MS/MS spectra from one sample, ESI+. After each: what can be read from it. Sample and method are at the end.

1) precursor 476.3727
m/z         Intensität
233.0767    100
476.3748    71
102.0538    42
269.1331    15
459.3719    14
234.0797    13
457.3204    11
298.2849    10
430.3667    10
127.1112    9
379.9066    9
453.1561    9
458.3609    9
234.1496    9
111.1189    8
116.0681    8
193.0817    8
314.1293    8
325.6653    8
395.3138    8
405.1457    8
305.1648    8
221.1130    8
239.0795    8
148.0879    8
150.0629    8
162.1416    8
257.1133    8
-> Best ion formula, uncertain: C29H50NO4+. Retention 281 s.

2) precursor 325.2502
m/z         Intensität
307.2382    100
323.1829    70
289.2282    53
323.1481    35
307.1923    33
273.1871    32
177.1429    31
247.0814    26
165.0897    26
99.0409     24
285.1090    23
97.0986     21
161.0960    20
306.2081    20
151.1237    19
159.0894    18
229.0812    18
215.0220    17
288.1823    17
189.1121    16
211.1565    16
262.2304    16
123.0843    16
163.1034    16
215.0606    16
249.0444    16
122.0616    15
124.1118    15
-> Neutral losses: 2 H2O to 289.2282. By mass alone: 124.1118 C8H14N+. Retention 204 s.

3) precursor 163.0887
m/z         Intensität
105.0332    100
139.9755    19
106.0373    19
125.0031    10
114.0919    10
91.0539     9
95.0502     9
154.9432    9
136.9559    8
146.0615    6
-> By mass alone: 114.0919 C6H12NO+. Retention 779 s.

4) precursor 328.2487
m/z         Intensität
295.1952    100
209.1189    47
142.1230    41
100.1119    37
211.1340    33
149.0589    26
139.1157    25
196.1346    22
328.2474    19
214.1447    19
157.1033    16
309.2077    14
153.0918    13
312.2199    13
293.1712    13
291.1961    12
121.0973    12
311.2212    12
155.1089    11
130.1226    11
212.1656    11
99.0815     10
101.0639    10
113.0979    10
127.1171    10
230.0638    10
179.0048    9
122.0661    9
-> Neutral losses: NH3 to 311.2212. By mass alone: 142.1230 C8H16NO+, 130.1226 C7H16NO+, 121.0973 C4H13N2O2+, 100.1119 C6H14N+. Retention 223 s.

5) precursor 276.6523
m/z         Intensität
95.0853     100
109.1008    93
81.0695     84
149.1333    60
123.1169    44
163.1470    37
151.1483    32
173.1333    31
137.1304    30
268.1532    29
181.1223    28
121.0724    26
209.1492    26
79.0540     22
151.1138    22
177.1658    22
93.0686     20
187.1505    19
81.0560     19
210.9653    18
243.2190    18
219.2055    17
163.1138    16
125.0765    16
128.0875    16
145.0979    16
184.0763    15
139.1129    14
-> No annotation. Retention 346 s.

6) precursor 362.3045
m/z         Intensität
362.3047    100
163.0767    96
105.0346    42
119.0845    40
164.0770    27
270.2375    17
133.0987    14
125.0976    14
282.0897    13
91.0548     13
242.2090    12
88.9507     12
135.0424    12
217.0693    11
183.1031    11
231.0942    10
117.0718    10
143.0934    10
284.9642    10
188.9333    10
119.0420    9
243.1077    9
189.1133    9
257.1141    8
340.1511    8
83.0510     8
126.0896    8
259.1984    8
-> Best ion formula, uncertain: C23H40NO2+. Retention 270 s.

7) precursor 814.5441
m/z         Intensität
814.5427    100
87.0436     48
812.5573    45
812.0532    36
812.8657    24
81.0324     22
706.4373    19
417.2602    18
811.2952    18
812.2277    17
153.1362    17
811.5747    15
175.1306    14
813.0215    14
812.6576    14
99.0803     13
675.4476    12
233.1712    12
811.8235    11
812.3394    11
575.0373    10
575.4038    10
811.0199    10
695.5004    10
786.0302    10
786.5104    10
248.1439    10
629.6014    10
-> Neutral losses: C2H4 to 786.5104. By mass alone: 99.0803 C6H11O+, 87.0436 C4H7O2+. Retention 643 s.

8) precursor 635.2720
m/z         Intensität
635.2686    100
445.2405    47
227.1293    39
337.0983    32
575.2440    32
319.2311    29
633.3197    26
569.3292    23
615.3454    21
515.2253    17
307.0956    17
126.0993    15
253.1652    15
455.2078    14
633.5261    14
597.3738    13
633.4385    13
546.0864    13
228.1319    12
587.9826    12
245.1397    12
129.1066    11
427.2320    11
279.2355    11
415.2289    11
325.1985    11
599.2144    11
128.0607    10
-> Neutral losses: C6H12O6 to 455.2078. Retention 291 s.

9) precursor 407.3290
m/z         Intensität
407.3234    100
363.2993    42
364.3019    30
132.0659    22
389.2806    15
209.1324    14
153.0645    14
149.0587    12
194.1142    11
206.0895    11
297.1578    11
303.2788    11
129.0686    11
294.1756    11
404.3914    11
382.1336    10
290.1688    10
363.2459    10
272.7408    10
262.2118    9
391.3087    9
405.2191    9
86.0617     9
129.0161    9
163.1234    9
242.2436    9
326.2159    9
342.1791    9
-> By mass alone: 163.1234 C10H15N2+, 132.0659 C5H10NO3+. Retention 343 s.

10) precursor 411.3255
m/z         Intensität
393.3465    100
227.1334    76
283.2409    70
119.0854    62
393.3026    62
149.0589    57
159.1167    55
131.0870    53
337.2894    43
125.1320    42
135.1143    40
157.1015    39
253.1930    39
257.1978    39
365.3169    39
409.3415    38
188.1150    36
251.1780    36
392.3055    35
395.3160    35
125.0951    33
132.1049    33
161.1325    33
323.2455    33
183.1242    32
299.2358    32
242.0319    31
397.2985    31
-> Best ion formula, uncertain: C28H43O2+. Retention 432 s.

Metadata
Organism or sample type: Homo sapiens
Mass spectrometer: maXis
Material: feces
Study: Danone fermentation study
